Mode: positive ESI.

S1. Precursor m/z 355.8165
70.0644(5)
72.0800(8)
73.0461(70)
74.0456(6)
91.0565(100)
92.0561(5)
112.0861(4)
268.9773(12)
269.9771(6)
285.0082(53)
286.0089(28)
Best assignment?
Low-mass fragments fit 72.0800 C4H10N+, 70.0644 C4H8N+. No formula scored well. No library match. Eluted at 263 s.

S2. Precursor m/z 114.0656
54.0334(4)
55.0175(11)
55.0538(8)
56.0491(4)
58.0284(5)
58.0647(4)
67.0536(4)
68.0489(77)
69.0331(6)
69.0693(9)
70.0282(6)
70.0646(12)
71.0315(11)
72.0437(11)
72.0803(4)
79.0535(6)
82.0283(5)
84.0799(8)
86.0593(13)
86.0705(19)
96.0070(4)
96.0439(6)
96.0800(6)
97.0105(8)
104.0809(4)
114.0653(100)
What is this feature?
Neutral losses: CO to 86.0705. C4H8N3O+; most likely C4H7N3O as [M+H]+. No structure assigned. Eluted at 263 s.

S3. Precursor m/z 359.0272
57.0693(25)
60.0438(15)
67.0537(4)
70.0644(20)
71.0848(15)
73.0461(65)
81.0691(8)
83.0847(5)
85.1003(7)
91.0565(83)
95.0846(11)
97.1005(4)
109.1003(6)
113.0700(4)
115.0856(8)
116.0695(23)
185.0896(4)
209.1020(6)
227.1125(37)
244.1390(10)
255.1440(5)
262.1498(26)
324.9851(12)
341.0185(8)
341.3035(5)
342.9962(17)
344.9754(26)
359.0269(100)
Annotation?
Low-mass fragments fit 116.0695 C5H10NO2+, 115.0856 C5H11N2O+, 95.0846 C7H11+, 81.0691 C6H9+, 71.0848 C5H11+, 70.0644 C4H8N+, 60.0438 C2H6NO+, 57.0693 C4H9+. Possible markers: 70.0644 (proline immonium). No formula scored well. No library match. Eluted at 261 s.

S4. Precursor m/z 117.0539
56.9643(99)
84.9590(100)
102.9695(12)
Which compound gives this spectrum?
Tentative composition C5H9O3+. This spectrum alone may not be enough to confirm it. Much of the strong signal is not assigned to this ion. Eluted at 258 s.

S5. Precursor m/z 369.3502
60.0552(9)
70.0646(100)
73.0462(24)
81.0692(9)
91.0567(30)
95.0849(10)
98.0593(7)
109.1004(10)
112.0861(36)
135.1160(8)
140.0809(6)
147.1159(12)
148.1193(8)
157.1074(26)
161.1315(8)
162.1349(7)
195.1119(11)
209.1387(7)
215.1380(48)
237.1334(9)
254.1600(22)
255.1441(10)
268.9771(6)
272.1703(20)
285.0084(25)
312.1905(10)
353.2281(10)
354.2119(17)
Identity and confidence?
Low-mass fragments fit 161.1315 C12H17+, 157.1074 C6H13N4O+, 147.1159 C11H15+, 112.0861 C5H10N3+, 109.1004 C8H13+, 95.0849 C7H11+, 81.0692 C6H9+, 70.0646 C4H8N+. Possible markers: 70.0646 (proline immonium). No formula scored well. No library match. Eluted at 261 s.

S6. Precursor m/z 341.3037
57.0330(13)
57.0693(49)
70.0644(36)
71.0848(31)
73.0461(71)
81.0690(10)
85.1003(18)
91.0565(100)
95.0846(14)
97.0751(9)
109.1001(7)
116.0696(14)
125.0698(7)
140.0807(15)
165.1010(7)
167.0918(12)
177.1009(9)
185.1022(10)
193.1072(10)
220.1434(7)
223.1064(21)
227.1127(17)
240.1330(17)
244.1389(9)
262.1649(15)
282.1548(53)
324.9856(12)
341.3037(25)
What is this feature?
Low-mass fragments fit 140.0807 C6H10N3O+, 116.0696 C5H10NO2+, 95.0846 C7H11+, 85.1003 C6H13+, 71.0848 C5H11+, 70.0644 C4H8N+, 57.0693 C4H9+, 57.0330 C3H5O+. Possible markers: 70.0644 (proline immonium). No formula scored well. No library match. Eluted at 262 s.

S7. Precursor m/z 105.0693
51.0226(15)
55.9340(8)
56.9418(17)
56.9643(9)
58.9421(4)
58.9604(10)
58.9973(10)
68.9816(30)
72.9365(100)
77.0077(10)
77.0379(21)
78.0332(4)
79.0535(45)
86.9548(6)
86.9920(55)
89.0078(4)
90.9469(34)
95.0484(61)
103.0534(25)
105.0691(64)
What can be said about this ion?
Neutral losses: C2H4 to 77.0379. Tentative composition C8H9+. Much of the strong signal is not assigned to this ion. Eluted at 258 s.

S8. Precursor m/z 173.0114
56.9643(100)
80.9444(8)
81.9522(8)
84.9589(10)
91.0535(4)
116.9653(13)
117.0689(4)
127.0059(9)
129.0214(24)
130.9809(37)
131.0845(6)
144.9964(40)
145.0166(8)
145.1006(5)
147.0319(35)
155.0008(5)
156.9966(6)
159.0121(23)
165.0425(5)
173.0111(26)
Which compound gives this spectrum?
Probably not a sample metabolite as such: magnesium adduct ion, MgC5H9O3S+. Estimated probability 0.63. Eluted at 257 s.

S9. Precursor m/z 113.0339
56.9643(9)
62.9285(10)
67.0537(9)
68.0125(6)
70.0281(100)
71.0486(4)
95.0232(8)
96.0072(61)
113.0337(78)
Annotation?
Neutral losses: NH3 to 96.0072, HNCO to 70.0281. Tentatively Uracil, O=c1cc[nH]c(=O)[nH]1 (C4H4N2O2, [M+H]+). Likely class: Diazines. Estimated probability 0.61. Eluted at 259 s.
Possible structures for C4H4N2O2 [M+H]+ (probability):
- Uracil, O=c1cc[nH]c(=O)[nH]1 (0.61)
- none of these (0.39)

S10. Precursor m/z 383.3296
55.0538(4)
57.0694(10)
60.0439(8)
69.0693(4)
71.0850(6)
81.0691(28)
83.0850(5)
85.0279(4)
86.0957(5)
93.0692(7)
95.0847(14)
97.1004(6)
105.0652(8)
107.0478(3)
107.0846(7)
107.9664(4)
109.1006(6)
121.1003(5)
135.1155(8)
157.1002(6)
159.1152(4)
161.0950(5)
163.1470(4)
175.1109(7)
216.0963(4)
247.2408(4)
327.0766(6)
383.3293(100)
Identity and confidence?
Low-mass fragments fit 135.1155 C10H15+, 107.0846 C8H11+, 105.0652 C3H9N2O2+, 95.0847 C7H11+, 93.0692 C7H9+, 81.0691 C6H9+, 60.0439 C2H6NO+, 57.0694 C4H9+. No formula scored well. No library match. Eluted at 258 s.

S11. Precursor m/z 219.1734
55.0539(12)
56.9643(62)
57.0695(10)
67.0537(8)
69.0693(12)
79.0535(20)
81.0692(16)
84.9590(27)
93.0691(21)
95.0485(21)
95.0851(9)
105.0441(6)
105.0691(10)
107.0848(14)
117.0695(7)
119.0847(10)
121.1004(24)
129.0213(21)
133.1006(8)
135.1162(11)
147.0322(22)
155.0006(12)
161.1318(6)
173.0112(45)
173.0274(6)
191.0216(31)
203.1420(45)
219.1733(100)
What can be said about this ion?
The ion is C15H23O+. Estimated probability 1.00. Eluted at 257 s.
Possible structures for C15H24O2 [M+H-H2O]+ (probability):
- 3,5-Di-tert-butyl-4-hydroxybenzyl alcohol, CC(C)(C)c1cc(CO)cc(C(C)(C)C)c1O (0.28)
- none of these (0.72)

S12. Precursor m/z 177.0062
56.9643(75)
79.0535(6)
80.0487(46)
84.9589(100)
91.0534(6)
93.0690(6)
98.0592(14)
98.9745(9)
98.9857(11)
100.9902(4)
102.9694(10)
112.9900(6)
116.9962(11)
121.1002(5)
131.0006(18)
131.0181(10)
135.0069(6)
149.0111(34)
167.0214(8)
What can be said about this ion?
Probably not a sample metabolite as such: calcium adduct ion, CaC4H9O5+. Estimated probability 0.90. Eluted at 261 s.

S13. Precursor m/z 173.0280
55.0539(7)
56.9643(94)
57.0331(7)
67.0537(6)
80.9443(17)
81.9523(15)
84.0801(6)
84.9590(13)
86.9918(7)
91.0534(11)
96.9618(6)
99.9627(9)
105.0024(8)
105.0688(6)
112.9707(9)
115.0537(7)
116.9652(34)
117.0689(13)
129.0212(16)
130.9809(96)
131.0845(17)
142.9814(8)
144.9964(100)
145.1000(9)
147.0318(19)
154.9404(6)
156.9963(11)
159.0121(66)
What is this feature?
Reads as inorganic or metal-containing ion. This scan alone may not settle the call. Estimated probability 0.78. Eluted at 260 s.

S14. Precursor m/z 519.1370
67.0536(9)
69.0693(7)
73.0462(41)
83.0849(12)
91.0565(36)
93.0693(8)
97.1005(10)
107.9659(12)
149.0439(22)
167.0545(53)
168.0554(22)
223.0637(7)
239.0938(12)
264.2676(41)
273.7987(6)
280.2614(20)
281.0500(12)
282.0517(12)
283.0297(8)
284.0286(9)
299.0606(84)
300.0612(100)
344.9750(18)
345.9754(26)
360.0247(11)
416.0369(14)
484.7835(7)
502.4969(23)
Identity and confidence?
Low-mass fragments fit 149.0439 C5H9O5+, 97.1005 C7H13+, 93.0693 C7H9+, 83.0849 C6H11+, 69.0693 C5H9+, 67.0536 C5H7+. No formula scored well. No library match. Eluted at 259 s.

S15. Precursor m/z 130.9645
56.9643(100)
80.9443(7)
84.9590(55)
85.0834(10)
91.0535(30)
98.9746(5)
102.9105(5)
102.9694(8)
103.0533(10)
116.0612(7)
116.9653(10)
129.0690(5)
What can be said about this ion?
Probably not a sample metabolite as such: calcium adduct ion, CaC2H3O4+. This scan alone may not settle the call. Estimated probability 0.83. Eluted at 260 s.

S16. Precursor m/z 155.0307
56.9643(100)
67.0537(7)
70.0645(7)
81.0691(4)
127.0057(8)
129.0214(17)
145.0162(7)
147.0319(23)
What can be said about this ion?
No formula scored well. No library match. Eluted at 257 s.

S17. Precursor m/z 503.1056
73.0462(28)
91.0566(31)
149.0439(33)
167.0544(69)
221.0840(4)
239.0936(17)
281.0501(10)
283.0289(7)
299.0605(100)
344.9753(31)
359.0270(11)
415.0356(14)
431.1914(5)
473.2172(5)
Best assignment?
Reads as siloxane background ion. Estimated probability 0.95. Eluted at 262 s.

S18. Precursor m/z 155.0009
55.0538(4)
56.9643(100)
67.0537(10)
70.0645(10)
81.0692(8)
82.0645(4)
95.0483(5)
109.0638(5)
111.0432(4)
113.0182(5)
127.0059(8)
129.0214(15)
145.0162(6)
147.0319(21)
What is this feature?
No formula scored well. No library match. Eluted at 258 s.

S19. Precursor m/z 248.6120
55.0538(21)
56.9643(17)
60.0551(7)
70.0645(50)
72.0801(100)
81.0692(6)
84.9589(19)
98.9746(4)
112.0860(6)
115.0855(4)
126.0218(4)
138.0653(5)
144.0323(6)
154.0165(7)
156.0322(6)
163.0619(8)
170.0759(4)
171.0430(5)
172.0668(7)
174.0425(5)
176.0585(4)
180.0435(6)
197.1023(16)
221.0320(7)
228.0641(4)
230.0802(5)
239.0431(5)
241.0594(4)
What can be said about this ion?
No formula scored well. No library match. Eluted at 262 s.

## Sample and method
Source: Homo sapiens
Acquired on: Orbitrap Fusion Lumos
Preparation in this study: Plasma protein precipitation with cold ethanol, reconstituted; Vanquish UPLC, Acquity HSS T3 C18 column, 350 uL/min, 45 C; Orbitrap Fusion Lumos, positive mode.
Extract: cold ethanol protein precipitation
Group: suite 3 material B
Method: C18 HSS T3, positive mode
Material: plasma (NIST RM 8231 suite)
Title: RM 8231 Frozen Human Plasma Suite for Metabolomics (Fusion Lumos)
